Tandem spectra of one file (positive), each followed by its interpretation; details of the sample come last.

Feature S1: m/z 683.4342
165.0889 <1>
597.3278 <1> <C31H49O11+ loss of C6H14>
683.4344 <100> <C37H63O11+ precursor>
Annotation: Tentatively Dereplicator Identification - 26-deoxylaidlomycin, CCC(=O)OC(C(C)C(=O)O)C(C)C1OC2(CCC(C)(C3CCC(C)(C4OC(C5OC(C)(O)C(C)CC5C)CC4C)O3)O2)CC(O)C1C (C37H62O11, [M+H]+). This scan alone may not settle the call. Retention time: 8.3 min.
Structure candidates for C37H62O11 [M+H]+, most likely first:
- Dereplicator Identification - 26-deoxylaidlomycin, CCC(=O)OC(C(C)C(=O)O)C(C)C1OC2(CCC(C)(C3CCC(C)(C4OC(C5OC(C)(O)C(C)CC5C)CC4C)O3)O2)CC(O)C1C (60%)
- CCC(=O)OC(C(C)C(=O)O)C(C)C1OC2(CCC1C)CCC(C)(C1CCC(C)(C3OC(C4OC(O)(CO)C(C)CC4C)CC3C)O1)O2 (in silico) (3%)
- other (37%)

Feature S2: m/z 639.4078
155.0653 <1>
513.2659 <1> <C24H42NaO10+ loss of C9H18>
553.2944 <2> <C27H46NaO10+ loss of C6H14>
554.3047 <1>
639.4078 <100> <C33H60NaO10+ precursor>
Annotation: Tentatively Nonoxynol-9, CCCCCCCCCc1ccc(OCCOCCOCCOCCOCCOCCOCCOCCOCCO)cc1 (C33H60O10, [M+Na]+). This scan alone may not settle the call. Retention time: 8.3 min.
Structure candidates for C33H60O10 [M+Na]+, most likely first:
- Nonoxynol-9, CCCCCCCCCc1ccc(OCCOCCOCCOCCOCCOCCOCCOCCOCCO)cc1 (60%)
- other (40%)

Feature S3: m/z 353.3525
125.1049 <1>
309.3265 <4> <C20H41N2+ loss of C2H4O>
324.3259 <32> <C21H42NO+ loss of CH3N>
325.3273 <5>
335.3342 <1>
338.3399 <5>
351.3400 <1>
353.3530 <100> <C22H45N2O+ precursor>
Annotation: C22H45N2O+; most likely C22H44N2O as [M+H]+. No structure assigned. Retention time: 8.4 min.
Structure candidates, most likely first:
- 2-(2-heptadecyl-4,5-dihydroimidazol-1-yl)ethanol, CCCCCCCCCCCCCCCCCC1=NCCN1CCO as [M+H]+ (43%)
- CCCCCCCCCCCCCCCC1=NCC[N+]1(CC)CCO as [M]+ (4%)
- other (53%)

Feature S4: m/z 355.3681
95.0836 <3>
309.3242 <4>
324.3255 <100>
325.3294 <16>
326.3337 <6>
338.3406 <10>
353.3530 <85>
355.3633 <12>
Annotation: C22H47N2O+; most likely C22H46N2O as [M+H]+. No structure assigned. Retention time: 8.5 min.

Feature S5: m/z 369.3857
324.3278 <100> <C21H42NO+ loss of C2H7N>
325.3301 <16>
326.3327 <2>
369.3844 <17> <C23H49N2O+ precursor>
Annotation: Likely Stearamidopropyl dimethylamine, CCCCCCCCCCCCCCCCCC(=O)NCCCN(C)C or a close isomer (C23H48N2O, [M+H]+). Likely class: Fatty Acyls. Retention time: 8.5 min.
Structure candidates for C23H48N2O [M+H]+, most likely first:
- Stearamidopropyl dimethylamine, CCCCCCCCCCCCCCCCCC(=O)NCCCN(C)C (80%)
- other (20%)

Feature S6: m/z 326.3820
184.2067 <6> <C12H26N+ loss of C10H22>
186.2231 <69> <C12H28N+ loss of C10H20>
187.2258 <7>
326.3809 <100> <C22H48N+ precursor>
Annotation: Likely Didecyl-dimethylammonium, CCCCCCCCCC[N+](C)(C)CCCCCCCCCC or a close isomer (C22H48N, [M]+). Likely class: Organonitrogen compounds. This scan alone may not settle the call. Retention time: 8.6 min.
Structure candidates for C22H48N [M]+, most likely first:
- Didecyl-dimethylammonium, CCCCCCCCCC[N+](C)(C)CCCCCCCCCC (77%)
- other (23%)

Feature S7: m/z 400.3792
311.2956 <100> <C20H39O2+ loss of C4H11NO>
312.2981 <18>
400.3778 <10> <C24H50NO3+ precursor>
Annotation: [M]+ of C24H50NO3; a weak lead is 2-hydroxyethyl-dimethyl-(2-octadecanoyloxyethyl)azanium, CCCCCCCCCCCCCCCCCC(=O)OCC[N+](C)(C)CCO or something close to it. Retention time: 9.0 min.
Structure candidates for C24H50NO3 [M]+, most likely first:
- 2-hydroxyethyl-dimethyl-(2-octadecanoyloxyethyl)azanium, CCCCCCCCCCCCCCCCCC(=O)OCC[N+](C)(C)CCO (59%)
- other (41%)

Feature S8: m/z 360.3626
91.0544 <12> <C7H7+>
268.2999 <66> <C18H38N+ loss of C7H8>
269.3027 <16>
322.3481 <5> <C22H44N+ loss of C3H2>
340.3541 <17>
341.3598 <6>
360.3615 <100> <C25H46N+ precursor>
Annotation: Likely Cetalkonium, CCCCCCCCCCCCCCCC[N+](C)(C)Cc1ccccc1 or a close isomer (C25H46N, [M]+). Retention time: 9.0 min.
Structure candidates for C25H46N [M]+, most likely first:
- Cetalkonium, CCCCCCCCCCCCCCCC[N+](C)(C)Cc1ccccc1 (82%)
- other (18%)

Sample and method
Species named by the depositors: Homo sapiens
Acquired on: maXis
Health: no asthma
Material: child mattress dust
Title: Mattress Dust
